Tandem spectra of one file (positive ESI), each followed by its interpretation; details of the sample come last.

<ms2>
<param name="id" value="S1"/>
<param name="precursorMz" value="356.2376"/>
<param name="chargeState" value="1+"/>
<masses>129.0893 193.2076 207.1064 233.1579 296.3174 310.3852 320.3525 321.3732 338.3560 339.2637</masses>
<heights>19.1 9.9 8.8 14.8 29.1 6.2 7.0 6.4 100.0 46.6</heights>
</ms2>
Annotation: Ion formula C26H30N+; adduct and structure open. A better scan would help confirm this. Observed at 24.5 min.

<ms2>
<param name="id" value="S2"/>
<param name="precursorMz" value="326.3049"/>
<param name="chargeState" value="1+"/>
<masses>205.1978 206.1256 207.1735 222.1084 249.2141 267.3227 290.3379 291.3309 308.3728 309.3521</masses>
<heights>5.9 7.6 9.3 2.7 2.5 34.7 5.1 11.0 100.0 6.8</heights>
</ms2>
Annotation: Best ion formula, uncertain: C20H40NO2+. Much of the strong signal is not assigned to this ion. Observed at 24.6 min.

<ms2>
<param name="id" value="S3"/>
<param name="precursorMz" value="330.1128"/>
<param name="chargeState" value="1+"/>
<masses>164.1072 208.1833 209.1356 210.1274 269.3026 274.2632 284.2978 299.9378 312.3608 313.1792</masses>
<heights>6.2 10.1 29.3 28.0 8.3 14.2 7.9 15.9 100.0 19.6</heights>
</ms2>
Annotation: Ion formula C21H16NO3+; adduct and structure open. A better scan would help confirm this. Observed at 25.2 min.

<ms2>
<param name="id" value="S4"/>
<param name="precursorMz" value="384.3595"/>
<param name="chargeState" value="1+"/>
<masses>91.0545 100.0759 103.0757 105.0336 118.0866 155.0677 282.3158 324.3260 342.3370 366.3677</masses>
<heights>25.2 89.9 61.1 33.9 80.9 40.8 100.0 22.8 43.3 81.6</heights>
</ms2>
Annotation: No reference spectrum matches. No formula scored well. Small ions: 118.0866 C5H12NO2+, 103.0757 C5H11O2+, 100.0759 C5H10NO+, 91.0545 C7H7+. Commonly read as 91.0545 (benzyl or tropylium), though other structures fit. Observed at 26.1 min.

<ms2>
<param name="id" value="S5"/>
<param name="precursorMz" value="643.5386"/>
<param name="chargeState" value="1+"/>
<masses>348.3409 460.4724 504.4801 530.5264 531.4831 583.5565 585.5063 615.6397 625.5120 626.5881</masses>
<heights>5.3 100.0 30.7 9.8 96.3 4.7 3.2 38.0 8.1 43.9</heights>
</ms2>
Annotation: Best ion formula, uncertain: C38H72N2NaO4+. A better scan would help confirm this. Observed at 26.3 min.

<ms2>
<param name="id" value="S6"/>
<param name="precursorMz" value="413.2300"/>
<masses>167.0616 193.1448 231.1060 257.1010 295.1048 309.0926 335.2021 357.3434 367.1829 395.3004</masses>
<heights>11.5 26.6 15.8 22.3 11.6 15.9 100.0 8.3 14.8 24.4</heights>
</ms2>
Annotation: Best ion formula, uncertain: C23H34NaO5+. Observed at 26.5 min.

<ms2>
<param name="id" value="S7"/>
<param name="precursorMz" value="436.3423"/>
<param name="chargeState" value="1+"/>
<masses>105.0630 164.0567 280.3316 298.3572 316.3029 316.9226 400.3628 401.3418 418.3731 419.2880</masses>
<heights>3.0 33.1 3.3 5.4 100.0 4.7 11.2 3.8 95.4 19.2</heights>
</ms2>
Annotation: Ion formula C26H46NO4+; adduct and structure open. A better scan would help confirm this. Much of the strong signal is not assigned to this ion. Observed at 26.6 min.

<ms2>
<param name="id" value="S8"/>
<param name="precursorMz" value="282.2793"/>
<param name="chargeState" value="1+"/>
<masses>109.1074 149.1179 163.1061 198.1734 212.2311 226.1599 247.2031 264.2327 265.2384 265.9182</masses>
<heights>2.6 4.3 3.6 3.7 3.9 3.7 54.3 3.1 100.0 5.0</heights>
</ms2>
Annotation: Best ion formula, uncertain: C18H36NO+. Observed at 27.0 min.

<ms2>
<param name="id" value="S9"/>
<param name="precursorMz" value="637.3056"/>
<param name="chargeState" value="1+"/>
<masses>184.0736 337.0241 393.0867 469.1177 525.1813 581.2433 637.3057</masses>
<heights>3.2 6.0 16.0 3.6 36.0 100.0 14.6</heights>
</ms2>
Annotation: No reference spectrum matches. Ranked ion formulas (unconfirmed): C29H49O15+, score 0.81. If right, neutral C29H48O15, [M+H]+. Under C29H49O15+: peaks explained: 581.2433 C25H41O15+, 525.1813 C21H33O15+, 393.0867 C11H21O15+, 337.0241 C7H13O15+. Losses from the precursor: C4H8 to 581.2433. Observed at 27.0 min.

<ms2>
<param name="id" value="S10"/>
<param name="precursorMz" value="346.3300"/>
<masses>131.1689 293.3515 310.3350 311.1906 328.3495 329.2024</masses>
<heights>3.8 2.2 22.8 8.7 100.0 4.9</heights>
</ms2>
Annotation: Ion formula C20H44NO3+; adduct and structure open. A better scan would help confirm this. Much of the strong signal is not assigned to this ion. Observed at 27.2 min.

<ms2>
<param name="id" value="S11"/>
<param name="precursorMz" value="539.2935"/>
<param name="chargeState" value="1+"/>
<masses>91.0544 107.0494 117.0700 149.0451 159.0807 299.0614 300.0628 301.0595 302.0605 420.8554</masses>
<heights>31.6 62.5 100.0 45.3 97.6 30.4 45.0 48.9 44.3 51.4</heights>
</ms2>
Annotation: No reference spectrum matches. No formula scored well. Small ions: 117.0700 C9H9+, 107.0494 C7H7O+, 91.0544 C7H7+. Commonly read as 91.0544 (benzyl or tropylium), though other structures fit. Observed at 27.8 min.

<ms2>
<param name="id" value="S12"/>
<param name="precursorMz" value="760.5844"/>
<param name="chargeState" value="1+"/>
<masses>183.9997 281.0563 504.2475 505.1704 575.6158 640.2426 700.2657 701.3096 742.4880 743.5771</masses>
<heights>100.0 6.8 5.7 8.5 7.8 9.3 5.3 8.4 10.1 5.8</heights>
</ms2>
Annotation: Ion formula C42H83NO8P+; adduct and structure open. Observed at 28.1 min.

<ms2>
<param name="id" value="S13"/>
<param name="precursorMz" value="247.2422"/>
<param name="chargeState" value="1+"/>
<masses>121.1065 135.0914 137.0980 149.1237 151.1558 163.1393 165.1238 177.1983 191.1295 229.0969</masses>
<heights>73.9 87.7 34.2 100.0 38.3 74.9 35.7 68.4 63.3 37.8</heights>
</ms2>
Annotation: Ion formula C18H31+; adduct and structure open. A better scan would help confirm this. Much of the strong signal is not assigned to this ion. Observed at 28.2 min.

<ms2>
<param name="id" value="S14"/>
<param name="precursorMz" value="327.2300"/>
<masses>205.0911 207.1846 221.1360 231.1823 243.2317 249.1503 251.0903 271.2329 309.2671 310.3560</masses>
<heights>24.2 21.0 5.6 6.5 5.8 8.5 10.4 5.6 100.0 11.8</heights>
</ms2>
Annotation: Best ion formula, uncertain: C20H32NaO2+. Another ion of the same compound would help confirm this. Much of the strong signal is not assigned to this ion. Observed at 28.6 min.

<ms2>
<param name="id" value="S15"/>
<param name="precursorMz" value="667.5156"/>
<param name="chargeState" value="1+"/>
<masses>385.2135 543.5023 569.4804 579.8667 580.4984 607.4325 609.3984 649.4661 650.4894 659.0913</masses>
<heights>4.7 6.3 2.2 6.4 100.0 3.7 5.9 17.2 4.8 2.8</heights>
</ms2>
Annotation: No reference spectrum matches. Ranked ion formulas (unconfirmed): C40H67N4O4+, score 0.43. Observed at 28.7 min.

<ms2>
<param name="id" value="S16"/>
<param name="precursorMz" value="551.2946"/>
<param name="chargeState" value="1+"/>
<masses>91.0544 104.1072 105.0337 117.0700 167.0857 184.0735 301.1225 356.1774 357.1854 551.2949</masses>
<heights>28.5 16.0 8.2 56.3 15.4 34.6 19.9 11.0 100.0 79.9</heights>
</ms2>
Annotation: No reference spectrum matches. Ranked ion formulas (unconfirmed): C28H43N2O9+, score 0.08. Small ions: 117.0700 C9H9+, 104.1072 C5H14NO+, 91.0544 C7H7+. Commonly read as 104.1072 (choline), 91.0544 (benzyl or tropylium), though other structures fit. Observed at 28.9 min.

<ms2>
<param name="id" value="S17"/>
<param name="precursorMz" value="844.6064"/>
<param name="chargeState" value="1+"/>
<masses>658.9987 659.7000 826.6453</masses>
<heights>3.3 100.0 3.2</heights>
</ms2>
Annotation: Ion formula C46H87NO10P+; adduct and structure open. A better scan would help confirm this. Much of the strong signal is not assigned to this ion. Observed at 29.1 min.

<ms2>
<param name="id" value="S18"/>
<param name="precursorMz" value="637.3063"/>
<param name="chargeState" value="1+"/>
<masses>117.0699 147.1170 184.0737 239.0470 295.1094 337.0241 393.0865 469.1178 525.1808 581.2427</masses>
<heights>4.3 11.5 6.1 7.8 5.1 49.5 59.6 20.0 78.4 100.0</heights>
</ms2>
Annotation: Best ion formula, uncertain: C33H51O8P2+. Observed at 29.1 min.
Ranked candidates for C33H50O8P2 [M+H]+: CC(C)(C)c1ccc(OP2(=O)OCC3(CO2)COP(=O)(Oc2ccc(C(C)(C)C)cc2C(C)(C)C)OC3)c(C(C)(C)C)c1 47%; none of these 53%
Fragment ions: 581.2427 = C29H43O8P2+ (loss of C4H8); 525.1808 = C25H35O8P2+ (loss of C8H16); 469.1178 = C21H27O8P2+ (loss of C12H24); 393.0865 = C15H23O8P2+; 337.0241 = C11H15O8P2+; 295.1094 = C15H20O4P+; 239.0470 = C11H12O4P+; 147.1170 = C11H15+; 117.0699 = C9H9+

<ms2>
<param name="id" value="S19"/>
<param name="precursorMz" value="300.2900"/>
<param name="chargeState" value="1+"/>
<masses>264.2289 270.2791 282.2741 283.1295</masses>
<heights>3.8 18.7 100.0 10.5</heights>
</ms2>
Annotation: Ion formula C18H38NO2+; adduct and structure open. Much of the strong signal is not assigned to this ion. Observed at 29.2 min.

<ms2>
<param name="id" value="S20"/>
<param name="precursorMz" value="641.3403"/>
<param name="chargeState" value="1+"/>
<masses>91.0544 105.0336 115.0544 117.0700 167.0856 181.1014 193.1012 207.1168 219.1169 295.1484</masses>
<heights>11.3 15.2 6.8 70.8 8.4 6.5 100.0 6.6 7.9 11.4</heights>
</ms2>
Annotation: Best ion formula, uncertain: C47H45O2+. Observed at 29.3 min.
Ranked candidates for C47H44O2 [M+H]+: O=C(CC(CC(CC(CC(CC(=O)c1ccccc1)c1ccccc1)c1ccccc1)c1ccccc1)c1ccccc1)c1ccccc1 (in silico) 11%; none of these 89%
Fragment ions: 295.1484 = C23H19+; 219.1169 = C17H15+; 207.1168 = C16H15+; 193.1012 = C15H13+; 181.1014 = C14H13+; 167.0856 = C13H11+; 117.0700 = C9H9+; 115.0544 = C9H7+; 105.0336 = C7H5O+; 91.0544 = C7H7+

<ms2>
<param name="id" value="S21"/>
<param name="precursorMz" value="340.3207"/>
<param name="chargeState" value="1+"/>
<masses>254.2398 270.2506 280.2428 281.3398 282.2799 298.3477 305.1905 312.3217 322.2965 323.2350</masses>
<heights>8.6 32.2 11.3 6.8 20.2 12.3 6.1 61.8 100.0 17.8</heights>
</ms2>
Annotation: Best ion formula, uncertain: C21H42NO2+. Observed at 29.4 min.

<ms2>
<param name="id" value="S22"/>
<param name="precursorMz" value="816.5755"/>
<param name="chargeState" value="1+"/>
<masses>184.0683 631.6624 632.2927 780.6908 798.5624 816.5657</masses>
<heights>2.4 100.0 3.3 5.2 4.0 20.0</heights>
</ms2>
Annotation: Ion formula C44H83NO10P+; adduct and structure open. A better scan would help confirm this. Much of the strong signal is not assigned to this ion. Observed at 29.7 min.

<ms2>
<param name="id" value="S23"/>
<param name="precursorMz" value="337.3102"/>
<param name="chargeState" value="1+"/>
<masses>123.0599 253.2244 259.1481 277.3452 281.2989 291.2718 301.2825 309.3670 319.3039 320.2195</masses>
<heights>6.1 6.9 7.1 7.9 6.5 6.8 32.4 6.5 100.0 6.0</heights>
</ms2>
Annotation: C22H41O2+; most likely C22H40O2 as [M+H]+. No structure assigned. Observed at 29.9 min.

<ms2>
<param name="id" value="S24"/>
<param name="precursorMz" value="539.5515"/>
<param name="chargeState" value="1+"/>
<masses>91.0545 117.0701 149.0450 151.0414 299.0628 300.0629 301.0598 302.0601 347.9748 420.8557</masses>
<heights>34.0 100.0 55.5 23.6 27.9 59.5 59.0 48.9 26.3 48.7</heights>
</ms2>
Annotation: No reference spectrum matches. No formula scored well. Small ions: 117.0701 C9H9+, 91.0545 C7H7+. Commonly read as 91.0545 (benzyl or tropylium), though other structures fit. Observed at 30.3 min.

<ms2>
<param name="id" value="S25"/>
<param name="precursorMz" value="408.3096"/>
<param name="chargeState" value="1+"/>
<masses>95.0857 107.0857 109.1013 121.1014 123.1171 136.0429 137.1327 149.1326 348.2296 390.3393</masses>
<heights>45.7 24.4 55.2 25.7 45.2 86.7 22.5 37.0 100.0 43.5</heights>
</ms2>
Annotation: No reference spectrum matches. No formula scored well. Small ions: 149.1326 C11H17+, 137.1327 C10H17+, 123.1171 C9H15+, 121.1014 C9H13+, 109.1013 C8H13+, 107.0857 C8H11+, 95.0857 C7H11+. Observed at 30.9 min.

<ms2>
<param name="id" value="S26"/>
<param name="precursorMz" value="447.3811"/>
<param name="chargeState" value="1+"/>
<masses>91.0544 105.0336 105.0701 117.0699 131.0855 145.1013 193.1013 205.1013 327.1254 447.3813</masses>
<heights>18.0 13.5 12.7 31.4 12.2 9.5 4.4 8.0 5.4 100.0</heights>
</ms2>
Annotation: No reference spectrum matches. Ranked ion formulas (unconfirmed): C29H51O3+, score 0.45. Small ions: 145.1013 C11H13+, 131.0855 C10H11+, 117.0699 C9H9+, 105.0701 C8H9+, 91.0544 C7H7+. Commonly read as 91.0544 (benzyl or tropylium), though other structures fit. Observed at 31.1 min.

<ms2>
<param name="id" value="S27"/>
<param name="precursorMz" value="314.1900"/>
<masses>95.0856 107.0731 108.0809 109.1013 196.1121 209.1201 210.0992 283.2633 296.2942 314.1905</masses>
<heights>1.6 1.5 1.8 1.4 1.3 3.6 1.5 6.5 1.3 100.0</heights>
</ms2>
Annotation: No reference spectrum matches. No formula scored well. Small ions: 109.1013 C8H13+, 108.0809 C7H10N+, 95.0856 C7H11+. Observed at 31.2 min.

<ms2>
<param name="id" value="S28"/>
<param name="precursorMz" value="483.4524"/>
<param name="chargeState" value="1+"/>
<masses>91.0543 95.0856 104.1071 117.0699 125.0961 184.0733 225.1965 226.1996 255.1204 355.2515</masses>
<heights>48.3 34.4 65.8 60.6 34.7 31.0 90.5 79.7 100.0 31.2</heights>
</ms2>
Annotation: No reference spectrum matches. No formula scored well. Small ions: 117.0699 C9H9+, 104.1071 C5H14NO+, 95.0856 C7H11+, 91.0543 C7H7+. Commonly read as 104.1071 (choline), 91.0543 (benzyl or tropylium), though other structures fit. Observed at 31.2 min.

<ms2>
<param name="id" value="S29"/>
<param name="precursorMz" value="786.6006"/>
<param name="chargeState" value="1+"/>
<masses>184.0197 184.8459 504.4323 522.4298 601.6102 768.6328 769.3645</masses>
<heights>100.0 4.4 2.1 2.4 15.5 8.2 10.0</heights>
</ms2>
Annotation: Best ion formula, uncertain: C44H85NO8P+. Observed at 31.2 min.

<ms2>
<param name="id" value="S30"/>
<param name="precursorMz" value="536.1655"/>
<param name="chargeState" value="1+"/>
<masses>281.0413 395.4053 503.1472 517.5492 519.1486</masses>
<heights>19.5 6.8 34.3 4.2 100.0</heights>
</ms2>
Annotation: Likely siloxane background ion. A better scan would help confirm this. Observed at 31.6 min.

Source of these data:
Species: Homo sapiens
Mass spectrometer: LTQ Orbitrap Velos
Material: primary human airway epithelial cells
Extract: MPLEx chloroform/methanol, lipid phase
Method: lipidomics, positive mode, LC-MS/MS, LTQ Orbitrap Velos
Treatment: mock infection
Time: 36 h
Study: Primary human airway epithelial cells lipidome response to an icMERS coronavirus
Accession: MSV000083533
